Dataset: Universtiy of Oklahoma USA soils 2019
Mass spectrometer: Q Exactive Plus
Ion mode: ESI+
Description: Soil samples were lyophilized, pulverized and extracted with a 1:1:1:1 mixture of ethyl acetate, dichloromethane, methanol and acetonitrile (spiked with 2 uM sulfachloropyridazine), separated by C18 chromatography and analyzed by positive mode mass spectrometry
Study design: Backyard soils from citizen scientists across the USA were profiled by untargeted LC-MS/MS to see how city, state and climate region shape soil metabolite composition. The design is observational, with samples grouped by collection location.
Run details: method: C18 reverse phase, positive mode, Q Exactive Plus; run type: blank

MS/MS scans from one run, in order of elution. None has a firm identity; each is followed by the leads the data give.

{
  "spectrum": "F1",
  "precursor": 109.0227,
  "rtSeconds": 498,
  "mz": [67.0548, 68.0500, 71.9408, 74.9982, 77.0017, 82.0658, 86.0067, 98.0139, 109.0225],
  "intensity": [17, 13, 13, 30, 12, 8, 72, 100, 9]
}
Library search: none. No formula scored well.

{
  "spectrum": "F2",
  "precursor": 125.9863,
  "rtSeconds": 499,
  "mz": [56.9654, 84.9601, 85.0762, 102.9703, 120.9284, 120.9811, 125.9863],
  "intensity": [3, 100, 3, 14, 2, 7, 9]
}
Reads as calcium adduct ion (CaC3H4NO2+). Confidence 0.65.

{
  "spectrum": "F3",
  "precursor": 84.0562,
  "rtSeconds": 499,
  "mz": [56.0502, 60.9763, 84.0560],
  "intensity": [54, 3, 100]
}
Best ion formula, uncertain: C3H6N3+. A better scan would help confirm this.

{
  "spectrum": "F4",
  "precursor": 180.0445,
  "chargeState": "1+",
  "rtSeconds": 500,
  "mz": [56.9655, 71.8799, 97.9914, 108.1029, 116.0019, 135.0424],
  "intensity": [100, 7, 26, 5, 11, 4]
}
Reads as calcium adduct ion (CaC6H10N3O+). Confidence 0.90.

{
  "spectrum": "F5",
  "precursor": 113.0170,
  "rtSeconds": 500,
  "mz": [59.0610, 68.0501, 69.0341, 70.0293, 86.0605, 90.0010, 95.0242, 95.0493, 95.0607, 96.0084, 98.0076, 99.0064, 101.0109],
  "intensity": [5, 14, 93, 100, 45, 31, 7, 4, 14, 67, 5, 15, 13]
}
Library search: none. No formula scored well.

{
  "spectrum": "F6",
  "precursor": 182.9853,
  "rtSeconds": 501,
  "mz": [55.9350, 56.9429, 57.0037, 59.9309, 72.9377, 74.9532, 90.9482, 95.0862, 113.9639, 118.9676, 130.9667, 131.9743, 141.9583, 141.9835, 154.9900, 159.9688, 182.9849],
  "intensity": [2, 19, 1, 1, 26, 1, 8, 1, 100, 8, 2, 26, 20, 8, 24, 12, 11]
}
Likely inorganic or metal-containing ion. Confidence 0.80.

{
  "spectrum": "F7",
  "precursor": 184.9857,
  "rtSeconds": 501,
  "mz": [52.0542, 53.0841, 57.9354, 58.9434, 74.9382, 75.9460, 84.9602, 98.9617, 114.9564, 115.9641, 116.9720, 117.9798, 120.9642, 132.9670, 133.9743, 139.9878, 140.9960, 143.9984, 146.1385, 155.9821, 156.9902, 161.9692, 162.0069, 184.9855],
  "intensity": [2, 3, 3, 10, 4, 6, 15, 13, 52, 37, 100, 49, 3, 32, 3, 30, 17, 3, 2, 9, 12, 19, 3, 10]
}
Likely inorganic or metal-containing ion. Confidence 0.80.

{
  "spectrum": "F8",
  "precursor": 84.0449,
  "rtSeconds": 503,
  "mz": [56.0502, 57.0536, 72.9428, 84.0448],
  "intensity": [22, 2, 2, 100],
  "ion": ["C3H6N+ (loss of CO)", "", "", "C4H6NO+ precursor"]
}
Likely formula C4H5NO ([M+H]+, ion C4H6NO+). A better scan would help confirm this. Confidence 0.78.

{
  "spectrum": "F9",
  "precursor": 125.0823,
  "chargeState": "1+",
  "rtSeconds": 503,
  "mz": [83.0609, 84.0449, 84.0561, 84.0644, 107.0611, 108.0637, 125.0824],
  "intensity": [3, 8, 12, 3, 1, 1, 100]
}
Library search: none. No formula scored well. Low-mass fragments fit 84.0449 C4H6NO+, 83.0609 C4H7N2+. Commonly read as 84.0449 (glutamate or glutamine fragment), though other structures fit.

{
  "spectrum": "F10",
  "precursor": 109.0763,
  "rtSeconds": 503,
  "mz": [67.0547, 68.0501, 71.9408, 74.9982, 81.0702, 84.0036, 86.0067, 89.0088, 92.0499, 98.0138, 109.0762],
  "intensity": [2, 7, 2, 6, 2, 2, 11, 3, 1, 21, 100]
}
Ion formula C6H9N2+; adduct and structure open.

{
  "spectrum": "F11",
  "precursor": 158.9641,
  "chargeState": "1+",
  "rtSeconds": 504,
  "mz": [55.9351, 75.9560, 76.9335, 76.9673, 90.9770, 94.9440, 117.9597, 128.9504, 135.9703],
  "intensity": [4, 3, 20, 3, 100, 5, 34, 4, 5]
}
Likely inorganic or metal-containing ion. Confidence 0.80.

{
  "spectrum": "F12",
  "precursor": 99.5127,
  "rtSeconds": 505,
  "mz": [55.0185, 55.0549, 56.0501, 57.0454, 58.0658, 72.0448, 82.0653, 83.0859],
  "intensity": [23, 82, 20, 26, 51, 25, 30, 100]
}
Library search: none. No formula scored well.

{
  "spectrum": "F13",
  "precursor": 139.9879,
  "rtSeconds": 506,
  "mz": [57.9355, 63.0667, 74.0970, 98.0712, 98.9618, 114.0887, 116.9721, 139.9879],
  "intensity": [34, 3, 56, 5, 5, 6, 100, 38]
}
Likely inorganic or metal-containing ion. A better scan would help confirm this. Confidence 0.71.

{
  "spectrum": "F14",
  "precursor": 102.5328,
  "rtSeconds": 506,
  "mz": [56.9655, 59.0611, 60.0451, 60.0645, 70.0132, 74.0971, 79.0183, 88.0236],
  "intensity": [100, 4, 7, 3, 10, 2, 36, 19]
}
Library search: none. No formula scored well.

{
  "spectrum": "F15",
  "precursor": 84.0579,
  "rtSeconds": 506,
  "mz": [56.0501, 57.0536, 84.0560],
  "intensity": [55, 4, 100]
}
Likely formula C3H5N3 ([M+H]+, ion C3H6N3+).
